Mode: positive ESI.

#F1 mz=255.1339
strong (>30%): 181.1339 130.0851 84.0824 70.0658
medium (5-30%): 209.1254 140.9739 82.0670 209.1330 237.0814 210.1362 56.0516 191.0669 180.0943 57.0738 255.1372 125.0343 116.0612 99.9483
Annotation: Mass differences fit C2H2O3 to 181.1339. Small ions: 125.0343 C5H5N2O2+, 70.0658 C4H8N+. Often a marker: 70.0658 (proline immonium); isomers are possible. Retention 6.8 min.

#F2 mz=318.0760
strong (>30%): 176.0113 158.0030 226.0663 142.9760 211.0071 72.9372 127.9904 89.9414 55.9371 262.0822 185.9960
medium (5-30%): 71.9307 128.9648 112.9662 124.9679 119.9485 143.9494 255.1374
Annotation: No annotation. Retention 6.8 min.

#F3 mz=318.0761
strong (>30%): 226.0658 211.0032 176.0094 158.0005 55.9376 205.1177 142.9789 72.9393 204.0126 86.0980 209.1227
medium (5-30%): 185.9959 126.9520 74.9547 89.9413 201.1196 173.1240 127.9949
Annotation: No confident match or formula. Retention 6.8 min.

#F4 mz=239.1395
strong (>30%): 148.1105 175.1200 84.0805 [C5H10N+] 154.0542 133.0914
medium (5-30%): 221.0837 166.1213 132.0823 119.0650 211.1470 198.0399 83.9771 130.0876 96.0788 82.0659 [C5H8N+] 65.0397 [C5H5+] 94.0650 [C6H8N+]
weak (<5%): 144.0834
Annotation: Best ion formula, uncertain: C12H19N2O3+. This spectrum alone may not be enough to confirm it. Retention 6.9 min.

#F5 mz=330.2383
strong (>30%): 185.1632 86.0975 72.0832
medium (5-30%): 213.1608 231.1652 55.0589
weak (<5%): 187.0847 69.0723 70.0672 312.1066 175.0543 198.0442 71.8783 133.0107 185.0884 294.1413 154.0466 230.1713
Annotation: Composition C16H32N3O4+; not identified further. This scan alone may not settle the call. Retention 6.9 min.

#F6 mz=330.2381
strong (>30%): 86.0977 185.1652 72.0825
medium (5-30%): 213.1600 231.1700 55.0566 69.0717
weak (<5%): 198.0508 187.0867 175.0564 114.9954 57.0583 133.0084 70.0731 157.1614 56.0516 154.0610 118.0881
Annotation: Composition C16H32N3O4+; not identified further. This scan alone may not settle the call. Retention 6.9 min.

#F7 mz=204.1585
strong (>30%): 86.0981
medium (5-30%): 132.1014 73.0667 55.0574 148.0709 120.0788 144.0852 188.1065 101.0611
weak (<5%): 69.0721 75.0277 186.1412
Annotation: Best ion formula, uncertain: C10H22NO3+. This scan alone may not settle the call. Some main peaks are unassigned, so the spectrum may be mixed. Retention 6.9 min.

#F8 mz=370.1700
strong (>30%): 159.1029 [C8H15O3+]
medium (5-30%): 57.0729 177.1121 [C8H17O4+] 167.1160 85.0667 141.0222 85.0293 [C4H5O2+] 116.0673 110.0627 182.1121 158.0977 [C11H12N+] 154.1058 141.0117
weak (<5%): 335.1388 70.0706
Annotation: Best ion formula, uncertain: C14H28NO10+. This scan alone may not settle the call. Retention 6.9 min.

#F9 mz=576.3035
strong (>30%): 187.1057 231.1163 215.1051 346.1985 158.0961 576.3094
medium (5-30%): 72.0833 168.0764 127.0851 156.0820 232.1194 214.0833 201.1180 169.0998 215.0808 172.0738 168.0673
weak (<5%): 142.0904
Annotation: Small ions: 158.0961 C11H12N+, 156.0820 C11H10N+. Retention 6.8 min.

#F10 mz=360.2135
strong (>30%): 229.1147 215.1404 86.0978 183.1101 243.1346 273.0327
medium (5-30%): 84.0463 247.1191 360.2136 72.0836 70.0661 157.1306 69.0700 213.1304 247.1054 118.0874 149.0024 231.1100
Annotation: Small ions: 118.0874 C5H12NO2+, 70.0661 C4H8N+, 69.0700 C5H9+. Often a marker: 70.0661 (proline immonium); isomers are possible. Retention 6.6 min.

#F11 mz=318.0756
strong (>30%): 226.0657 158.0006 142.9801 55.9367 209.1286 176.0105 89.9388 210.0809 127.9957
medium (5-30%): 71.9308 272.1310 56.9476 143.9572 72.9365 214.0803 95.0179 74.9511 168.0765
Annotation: Small ions: 168.0765 C7H10N3O2+. Retention 6.9 min.

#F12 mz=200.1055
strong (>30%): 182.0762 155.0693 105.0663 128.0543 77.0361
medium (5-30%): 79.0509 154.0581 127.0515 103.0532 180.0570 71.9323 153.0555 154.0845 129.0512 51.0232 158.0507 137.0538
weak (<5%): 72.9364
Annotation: Composition C13H14NO+; not identified further. This scan alone may not settle the call. Some main peaks are unassigned, so the spectrum may be mixed. Retention 6.7 min.

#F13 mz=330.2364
strong (>30%): 185.1651 [C10H21N2O+] 86.0971 [C5H12N+] 72.0840
medium (5-30%): 213.1507 [C15H19N+•] 231.1686 143.0755 230.1650 [C14H20N3+] 70.0688 71.0764 213.1672 55.0578 159.0921 [C10H11N2+] 69.0711 [C5H9+] 114.9907
weak (<5%): 133.0058 158.0898 289.1263 183.0905
Annotation: Tentatively Val-Val-Ile, CCC(C)C(NC(=O)C(NC(=O)C(N)C(C)C)C(C)C)C(=O)O or a related isomer (C16H31N3O4, [M+H]+). This scan alone may not settle the call. Retention 6.8 min.
Ranked candidates for C16H31N3O4 [M+H]+: Val-Val-Ile, CCC(C)C(NC(=O)C(NC(=O)C(N)C(C)C)C(C)C)C(=O)O: 0.17 | Val-Ile-Val, CCC(C)C(NC(=O)C(N)C(C)C)C(=O)NC(C(=O)O)C(C)C: 0.10 | other: 0.73

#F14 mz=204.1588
strong (>30%): 86.0962 [C5H12N+]
medium (5-30%): 132.1049 148.0728 55.0562 73.0631 77.0385 [C6H5+]
weak (<5%): 120.0757
Annotation: C10H22NO3+; most likely C10H21NO3 as [M+H]+. No structure assigned. Likely class: Carboxylic acids and derivatives. This scan alone may not settle the call. Retention 6.9 min.
Ranked candidates for C10H21NO3 [M+H]+: CC(C)CC(NC(C)(C)CO)C(=O)O (in silico): 0.12 | 4-hydroxybutyl 2-amino-4-methylpentanoate, CC(C)CC(N)C(=O)OCCCCO: 0.03 | other: 0.85

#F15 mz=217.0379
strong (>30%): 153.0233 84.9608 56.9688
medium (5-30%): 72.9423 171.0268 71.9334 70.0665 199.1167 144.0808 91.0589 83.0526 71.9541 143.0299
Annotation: Mass differences fit CH2O2 + H2O to 153.0233. Retention 6.9 min.

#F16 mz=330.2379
strong (>30%): 86.0969 [C5H12N+] 185.1646 [C10H21N2O+] 72.0823
medium (5-30%): 213.1609 [C11H21N2O2+] 231.1706 [C11H23N2O3+] 55.0570 69.0718
weak (<5%): 198.0440 133.0057 114.9941 57.0592 157.0455 157.1696 183.0808 81.9599 175.0555 243.0992 118.0858
Annotation: Tentatively Val-Val-Ile, CCC(C)C(NC(=O)C(NC(=O)C(N)C(C)C)C(C)C)C(=O)O or a related isomer (C16H31N3O4, [M+H]+). Retention 6.8 min.
Ranked candidates for C16H31N3O4 [M+H]+: Val-Val-Ile, CCC(C)C(NC(=O)C(NC(=O)C(N)C(C)C)C(C)C)C(=O)O: 0.16 | Val-Ile-Val, CCC(C)C(NC(=O)C(N)C(C)C)C(=O)NC(C(=O)O)C(C)C: 0.13 | other: 0.71

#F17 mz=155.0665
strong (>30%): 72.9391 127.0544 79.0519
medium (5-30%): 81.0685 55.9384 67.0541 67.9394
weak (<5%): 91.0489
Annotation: Unknown. Retention 6.8 min.

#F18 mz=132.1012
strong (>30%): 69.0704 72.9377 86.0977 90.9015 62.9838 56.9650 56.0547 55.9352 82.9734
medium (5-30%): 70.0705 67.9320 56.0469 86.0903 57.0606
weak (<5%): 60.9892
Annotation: Tentatively Isoleucine, CCC(C)C(N)C(=O)O or a related isomer (C6H13NO2, [M+H]+). Some main peaks are unassigned, so the spectrum may be mixed. Retention 7.0 min.

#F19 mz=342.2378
strong (>30%): 86.0976 [C5H12N+] 199.1797 [C11H23N2O+] 116.0708 [C5H10NO2+]
medium (5-30%): 70.0661 [C4H8N+] 227.1714 229.1550 [C11H21N2O3+] 227.9682 324.1101 307.1452 69.0719 253.1029
weak (<5%): 209.9511 191.0912
Annotation: Tentatively Ile-Ile-Pro, CCC(C)C(N)C(=O)NC(C(=O)N1CCCC1C(=O)O)C(C)CC or a related isomer (C17H31N3O4, [M+H]+). Likely class: Carboxylic acids and derivatives. Retention 6.8 min.
Ranked candidates for C17H31N3O4 [M+H]+: Ile-Ile-Pro, CCC(C)C(N)C(=O)NC(C(=O)N1CCCC1C(=O)O)C(C)CC: 0.13 | Ile-Leu-Pro, CCC(C)C(N)C(=O)NC(CC(C)C)C(=O)N1CCCC1C(=O)O: 0.08 | Leu-Ile-Pro, CCC(C)C(NC(=O)C(N)CC(C)C)C(=O)N1CCCC1C(=O)O: 0.05 | Leu-Leu-Pro, CC(C)CC(N)C(=O)NC(CC(C)C)C(=O)N1CCCC1C(=O)O: 0.05 | other: 0.69

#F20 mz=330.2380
strong (>30%): 185.1651 [C10H21N2O+] 86.0973 [C5H12N+] 72.0828
medium (5-30%): 213.1604 [C11H21N2O2+] 231.1700 [C11H23N2O3+] 55.0567 69.0716
weak (<5%): 198.0423 157.1675 187.0826 114.9998 57.0597 289.1238 261.1145 154.0494 83.9764 98.9826 118.0845
Annotation: Tentatively Val-Val-Ile, CCC(C)C(NC(=O)C(NC(=O)C(N)C(C)C)C(C)C)C(=O)O or a related isomer (C16H31N3O4, [M+H]+). Retention 6.9 min.
Ranked candidates for C16H31N3O4 [M+H]+: Val-Val-Ile, CCC(C)C(NC(=O)C(NC(=O)C(N)C(C)C)C(C)C)C(=O)O: 0.16 | Val-Ile-Val, CCC(C)C(NC(=O)C(N)C(C)C)C(=O)NC(C(=O)O)C(C)C: 0.13 | other: 0.71

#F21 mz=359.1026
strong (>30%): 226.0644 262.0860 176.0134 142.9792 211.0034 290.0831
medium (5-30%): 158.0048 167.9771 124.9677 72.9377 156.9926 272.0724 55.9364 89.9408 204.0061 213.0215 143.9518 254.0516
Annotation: Likely iron adduct ion: FeC14H25NO6+. Retention 6.9 min.

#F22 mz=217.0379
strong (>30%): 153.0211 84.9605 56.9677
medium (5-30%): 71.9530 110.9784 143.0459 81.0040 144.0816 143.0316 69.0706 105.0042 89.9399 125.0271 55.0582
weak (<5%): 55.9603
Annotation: Small ions: 69.0706 C5H9+. Retention 6.9 min.

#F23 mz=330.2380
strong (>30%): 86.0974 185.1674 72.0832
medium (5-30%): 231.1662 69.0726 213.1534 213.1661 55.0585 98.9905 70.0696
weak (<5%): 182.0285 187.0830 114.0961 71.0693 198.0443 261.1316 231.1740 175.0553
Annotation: Composition C16H32N3O4+; not identified further. This scan alone may not settle the call. Some main peaks are unassigned, so the spectrum may be mixed. Retention 6.9 min.

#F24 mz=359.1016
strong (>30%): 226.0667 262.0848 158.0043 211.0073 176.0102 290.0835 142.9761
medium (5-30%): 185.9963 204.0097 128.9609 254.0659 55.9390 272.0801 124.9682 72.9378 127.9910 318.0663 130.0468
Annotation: Likely iron adduct ion: FeC14H25NO6+. This scan alone may not settle the call. Retention 6.9 min.

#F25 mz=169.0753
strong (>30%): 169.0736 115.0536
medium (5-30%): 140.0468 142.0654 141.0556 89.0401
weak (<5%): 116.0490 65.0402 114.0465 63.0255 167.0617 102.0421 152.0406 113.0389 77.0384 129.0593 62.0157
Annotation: Mass differences fit HCN to 142.0654. Tentative formulas, best first: C11H9N2+, score 0.90. Top candidate: [M+H]+ of C11H8N2. Under C11H9N2+: assigned ions: 142.0654 C10H8N+, 116.0490 C8H6N+, 115.0536 C9H7+. Retention 6.9 min.

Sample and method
Source given for the study: vinegar
Acquired on: Agilent 5977B,  TripleTOF5600
Material: commercial vinegar
Project: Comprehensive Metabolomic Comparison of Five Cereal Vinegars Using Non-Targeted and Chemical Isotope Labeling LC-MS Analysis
